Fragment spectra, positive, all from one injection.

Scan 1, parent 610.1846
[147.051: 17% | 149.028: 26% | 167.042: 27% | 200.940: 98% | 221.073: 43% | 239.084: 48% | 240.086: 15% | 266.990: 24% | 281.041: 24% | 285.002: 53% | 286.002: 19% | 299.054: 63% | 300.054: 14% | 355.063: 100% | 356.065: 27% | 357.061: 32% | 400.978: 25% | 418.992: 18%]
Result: Likely siloxane background ion. This scan alone may not settle the call. tR 6.7 min.

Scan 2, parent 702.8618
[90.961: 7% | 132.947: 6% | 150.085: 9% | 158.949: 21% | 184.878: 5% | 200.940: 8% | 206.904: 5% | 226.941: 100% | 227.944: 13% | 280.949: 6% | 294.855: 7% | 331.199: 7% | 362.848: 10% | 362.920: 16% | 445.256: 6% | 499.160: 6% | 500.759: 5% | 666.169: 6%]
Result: Likely salt cluster ion: C7H14O21P2Na9+. This scan alone may not settle the call. tR 6.7 min.

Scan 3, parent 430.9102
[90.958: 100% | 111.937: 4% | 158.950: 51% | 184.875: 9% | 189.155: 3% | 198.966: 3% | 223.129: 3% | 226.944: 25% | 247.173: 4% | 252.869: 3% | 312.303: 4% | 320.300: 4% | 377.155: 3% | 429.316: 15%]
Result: Likely inorganic or metal-containing ion. tR 6.8 min.

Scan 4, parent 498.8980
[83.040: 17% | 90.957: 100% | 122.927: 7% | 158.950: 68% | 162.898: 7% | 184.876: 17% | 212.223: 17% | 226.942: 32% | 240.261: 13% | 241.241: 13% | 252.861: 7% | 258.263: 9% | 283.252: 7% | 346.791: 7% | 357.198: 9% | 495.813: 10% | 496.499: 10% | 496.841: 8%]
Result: Likely inorganic or metal-containing ion. tR 6.8 min.

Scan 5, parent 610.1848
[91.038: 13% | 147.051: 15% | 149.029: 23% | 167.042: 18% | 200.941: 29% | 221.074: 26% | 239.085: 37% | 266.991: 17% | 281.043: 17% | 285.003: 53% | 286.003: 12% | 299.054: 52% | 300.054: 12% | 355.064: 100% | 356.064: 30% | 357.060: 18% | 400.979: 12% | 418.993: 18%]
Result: Likely siloxane background ion. This scan alone may not settle the call. tR 6.8 min.

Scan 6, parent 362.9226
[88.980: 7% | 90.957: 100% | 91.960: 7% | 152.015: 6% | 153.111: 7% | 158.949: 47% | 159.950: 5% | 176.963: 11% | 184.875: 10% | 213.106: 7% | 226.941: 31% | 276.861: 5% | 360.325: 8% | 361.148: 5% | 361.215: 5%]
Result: Likely inorganic or metal-containing ion. This scan alone may not settle the call. tR 6.8 min.

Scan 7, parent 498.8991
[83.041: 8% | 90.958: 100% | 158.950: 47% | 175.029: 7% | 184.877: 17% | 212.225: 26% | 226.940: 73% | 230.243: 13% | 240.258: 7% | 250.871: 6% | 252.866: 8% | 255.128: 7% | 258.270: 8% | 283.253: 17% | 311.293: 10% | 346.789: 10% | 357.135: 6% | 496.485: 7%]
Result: Likely inorganic or metal-containing ion. tR 6.8 min.

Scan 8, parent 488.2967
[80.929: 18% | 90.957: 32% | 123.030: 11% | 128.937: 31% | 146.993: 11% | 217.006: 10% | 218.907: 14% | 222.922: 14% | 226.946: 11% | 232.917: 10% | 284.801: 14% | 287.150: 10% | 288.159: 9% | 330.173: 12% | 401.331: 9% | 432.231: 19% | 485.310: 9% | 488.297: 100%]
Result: Tentative composition C26H43NNaO6+. This scan alone may not settle the call. tR 6.8 min.

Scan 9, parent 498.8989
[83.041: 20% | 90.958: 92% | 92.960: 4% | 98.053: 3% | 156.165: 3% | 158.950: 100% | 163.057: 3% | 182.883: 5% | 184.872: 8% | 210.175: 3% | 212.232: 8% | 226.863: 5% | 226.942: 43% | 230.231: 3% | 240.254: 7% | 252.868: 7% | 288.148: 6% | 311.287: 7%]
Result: Likely inorganic or metal-containing ion. tR 7.0 min.

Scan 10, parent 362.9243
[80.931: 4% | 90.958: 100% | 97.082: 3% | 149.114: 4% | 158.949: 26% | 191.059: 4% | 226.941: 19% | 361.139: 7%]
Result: Likely inorganic or metal-containing ion. tR 7.0 min.

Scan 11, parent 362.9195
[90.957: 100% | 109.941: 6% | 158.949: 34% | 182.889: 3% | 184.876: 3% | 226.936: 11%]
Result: Likely inorganic or metal-containing ion. This scan alone may not settle the call. tR 7.0 min.

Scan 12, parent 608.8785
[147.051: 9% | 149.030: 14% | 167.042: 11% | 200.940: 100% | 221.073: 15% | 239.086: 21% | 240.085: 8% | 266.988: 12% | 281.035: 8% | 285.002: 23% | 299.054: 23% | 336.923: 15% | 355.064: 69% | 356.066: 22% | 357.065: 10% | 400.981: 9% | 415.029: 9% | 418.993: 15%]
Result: Likely salt cluster ion: C7H9N2O18Na7K+. This scan alone may not settle the call. tR 7.0 min.

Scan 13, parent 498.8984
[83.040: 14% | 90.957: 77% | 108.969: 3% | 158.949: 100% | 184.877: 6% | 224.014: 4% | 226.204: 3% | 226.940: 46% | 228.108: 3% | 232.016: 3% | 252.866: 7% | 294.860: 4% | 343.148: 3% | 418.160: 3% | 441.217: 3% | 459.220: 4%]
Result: Likely inorganic or metal-containing ion. tR 7.0 min.

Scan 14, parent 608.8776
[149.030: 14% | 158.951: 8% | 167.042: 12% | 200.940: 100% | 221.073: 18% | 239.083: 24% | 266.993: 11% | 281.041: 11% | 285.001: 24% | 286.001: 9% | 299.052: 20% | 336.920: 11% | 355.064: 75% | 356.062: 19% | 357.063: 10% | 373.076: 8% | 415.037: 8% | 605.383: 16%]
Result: Likely salt cluster ion: C7H9N2O18Na7K+. This scan alone may not settle the call. tR 7.0 min.

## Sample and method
MS platform: maXis
Time: 72 h anaerobic incubation
Strain: Porphyromonas sp. KLE1280
Extract: methanol
Medium: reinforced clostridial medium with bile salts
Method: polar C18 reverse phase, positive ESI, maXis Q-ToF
Run type: medium control
Data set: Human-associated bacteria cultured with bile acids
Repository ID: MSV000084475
